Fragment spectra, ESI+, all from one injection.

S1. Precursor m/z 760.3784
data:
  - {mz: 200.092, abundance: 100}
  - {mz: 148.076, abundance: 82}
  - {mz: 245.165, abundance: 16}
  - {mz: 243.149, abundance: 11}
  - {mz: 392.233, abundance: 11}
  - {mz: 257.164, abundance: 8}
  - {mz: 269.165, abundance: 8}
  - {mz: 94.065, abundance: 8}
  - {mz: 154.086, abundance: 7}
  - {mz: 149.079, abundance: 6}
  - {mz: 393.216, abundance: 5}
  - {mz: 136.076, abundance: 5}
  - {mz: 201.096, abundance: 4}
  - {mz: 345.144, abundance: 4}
Small ions: 154.086 C8H12NO2+, 94.065 C6H8N+. RT = 208 s

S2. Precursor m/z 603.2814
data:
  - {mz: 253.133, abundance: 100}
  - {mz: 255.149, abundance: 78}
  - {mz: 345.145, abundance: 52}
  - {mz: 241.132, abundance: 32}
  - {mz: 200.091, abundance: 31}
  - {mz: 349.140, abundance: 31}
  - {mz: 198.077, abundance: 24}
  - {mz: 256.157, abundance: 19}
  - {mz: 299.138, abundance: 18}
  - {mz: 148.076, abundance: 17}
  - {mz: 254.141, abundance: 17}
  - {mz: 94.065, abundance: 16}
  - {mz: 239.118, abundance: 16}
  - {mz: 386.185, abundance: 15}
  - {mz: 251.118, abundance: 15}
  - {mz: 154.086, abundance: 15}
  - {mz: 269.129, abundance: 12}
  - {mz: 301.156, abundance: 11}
Small ions: 154.086 C8H12NO2+, 94.065 C6H8N+. RT = 208 s

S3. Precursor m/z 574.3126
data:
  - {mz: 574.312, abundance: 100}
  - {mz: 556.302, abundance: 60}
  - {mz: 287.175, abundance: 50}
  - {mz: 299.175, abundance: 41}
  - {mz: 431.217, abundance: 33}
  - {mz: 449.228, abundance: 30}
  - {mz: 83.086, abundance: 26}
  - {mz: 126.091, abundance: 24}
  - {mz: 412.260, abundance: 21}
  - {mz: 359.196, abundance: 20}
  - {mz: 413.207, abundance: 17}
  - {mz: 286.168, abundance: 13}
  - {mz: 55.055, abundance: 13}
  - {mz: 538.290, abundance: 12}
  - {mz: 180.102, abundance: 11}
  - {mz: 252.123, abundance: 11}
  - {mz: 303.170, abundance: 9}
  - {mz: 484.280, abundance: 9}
Ion formula probably C30H44N3O8+. RT = 208 s.
Assigned peaks: m/z 55.055 C4H7+; m/z 83.086 C6H11+; m/z 126.091 C7H12NO+; m/z 180.102 C10H14NO2+; m/z 252.123 C13H18NO4+; m/z 286.168 C17H22N2O2+•; m/z 287.175 C17H23N2O2+; m/z 299.175 C18H23N2O2+; m/z 303.170 C17H23N2O3+; m/z 359.196 C20H27N2O4+; m/z 412.260 C24H34N3O3+; m/z 413.207 C23H29N2O5+; m/z 431.217 C23H31N2O6+; m/z 449.228 C23H33N2O7+; m/z 484.280 C27H38N3O5+ (loss of C3H6O3); m/z 538.290 C30H40N3O6+ (loss of 2 H2O); m/z 556.302 C30H42N3O7+ (loss of H2O); m/z 574.312 C30H44N3O8+ precursor

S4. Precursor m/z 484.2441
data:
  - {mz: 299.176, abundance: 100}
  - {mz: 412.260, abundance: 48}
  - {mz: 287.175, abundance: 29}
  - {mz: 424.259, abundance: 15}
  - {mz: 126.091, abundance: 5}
Ion formula probably C26H34N3O6+. RT = 210 s.
Assigned peaks: m/z 126.091 C7H12NO+; m/z 287.175 C17H23N2O2+; m/z 299.176 C18H23N2O2+; m/z 412.260 C24H34N3O3+ (loss of C2O3)

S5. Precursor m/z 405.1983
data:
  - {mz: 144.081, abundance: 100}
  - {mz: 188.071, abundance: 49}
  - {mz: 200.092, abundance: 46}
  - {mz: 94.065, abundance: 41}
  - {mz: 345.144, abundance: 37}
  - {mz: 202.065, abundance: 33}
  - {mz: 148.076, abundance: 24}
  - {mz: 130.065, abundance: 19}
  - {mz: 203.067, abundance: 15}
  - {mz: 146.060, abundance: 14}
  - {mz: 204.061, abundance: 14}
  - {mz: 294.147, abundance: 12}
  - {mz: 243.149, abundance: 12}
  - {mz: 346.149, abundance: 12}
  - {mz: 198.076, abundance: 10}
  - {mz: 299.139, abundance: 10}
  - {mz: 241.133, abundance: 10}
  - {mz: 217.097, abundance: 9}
Ion formula probably C16H29N4O8+. RT = 212 s.
Assigned peaks: m/z 94.065 C6H8N+; m/z 130.065 C9H8N+; m/z 144.081 C10H10N+; m/z 146.060 C9H8NO+; m/z 148.076 C9H10NO+; m/z 188.071 C11H10NO2+; m/z 198.076 C9H12NO4+; m/z 200.092 C9H14NO4+; m/z 202.065 C15H8N+; m/z 204.061 C6H10N3O5+; m/z 217.097 C12H13N2O2+; m/z 241.133 C15H17N2O+; m/z 243.149 C15H19N2O+
Ranked candidates for C16H28N4O8 [M+H]+: DOTA, O=C(O)CN1CCN(CC(=O)O)CCN(CC(=O)O)CCN(CC(=O)O)CC1: 0.47; none of these: 0.53

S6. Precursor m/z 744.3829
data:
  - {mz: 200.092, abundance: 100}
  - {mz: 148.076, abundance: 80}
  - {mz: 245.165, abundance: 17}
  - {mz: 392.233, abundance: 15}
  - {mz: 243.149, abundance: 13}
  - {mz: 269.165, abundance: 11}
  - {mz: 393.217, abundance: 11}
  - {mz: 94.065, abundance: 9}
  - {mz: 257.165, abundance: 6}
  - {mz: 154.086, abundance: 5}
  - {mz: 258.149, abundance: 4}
Small ions: 154.086 C8H12NO2+, 94.065 C6H8N+. RT = 212 s

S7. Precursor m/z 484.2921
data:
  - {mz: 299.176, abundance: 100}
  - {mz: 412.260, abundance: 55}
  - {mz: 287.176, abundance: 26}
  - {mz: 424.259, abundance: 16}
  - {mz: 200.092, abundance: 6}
Ion formula probably C26H38N5O4+. RT = 213 s.
Assigned peaks: m/z 200.092 C9H14NO4+; m/z 287.176 C17H23N2O2+; m/z 299.176 C18H23N2O2+; m/z 412.260 C24H34N3O3+ (loss of C2H4N2O); m/z 424.259 C25H34N3O3+ (loss of CH4N2O)

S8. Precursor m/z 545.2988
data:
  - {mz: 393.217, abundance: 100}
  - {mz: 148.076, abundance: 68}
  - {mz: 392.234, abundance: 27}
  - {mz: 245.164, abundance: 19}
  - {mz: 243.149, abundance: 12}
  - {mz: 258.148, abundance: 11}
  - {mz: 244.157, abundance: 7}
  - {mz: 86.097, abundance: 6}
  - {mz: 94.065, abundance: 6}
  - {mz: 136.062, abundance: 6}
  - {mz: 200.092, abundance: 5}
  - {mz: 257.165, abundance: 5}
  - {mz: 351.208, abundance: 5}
Small ions: 136.062 C5H6N5+, 94.065 C6H8N+, 86.097 C5H12N+. RT = 214 s

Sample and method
Source given for the study: environmental samples
Instrument: Q Exactive
Preparation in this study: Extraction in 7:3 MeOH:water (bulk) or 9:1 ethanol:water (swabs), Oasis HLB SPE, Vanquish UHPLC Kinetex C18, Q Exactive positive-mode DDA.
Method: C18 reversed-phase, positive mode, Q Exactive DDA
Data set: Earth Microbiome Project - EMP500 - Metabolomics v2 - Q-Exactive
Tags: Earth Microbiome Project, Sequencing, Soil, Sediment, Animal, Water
